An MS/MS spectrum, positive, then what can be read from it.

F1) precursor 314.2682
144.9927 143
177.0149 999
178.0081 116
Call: Best ion formula, uncertain: C18H36NO3+. Much of the strong signal is not assigned to this ion. Eluted at 320 s.

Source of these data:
Sample origin: Fungi
Acquired on: amaZon X
Preparation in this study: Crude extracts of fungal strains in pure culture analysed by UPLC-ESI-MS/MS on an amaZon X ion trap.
This injection: setting: root endosphere isolate; material: crude extract of pure fungal culture; method: UPLC-ESI-MS/MS, amaZon X
Title: Metabolomics-based chemotaxonomy of root endophytic fungi - UPLC-ESI-MS/MS dataset
Keywords: Endophytes, Fungi
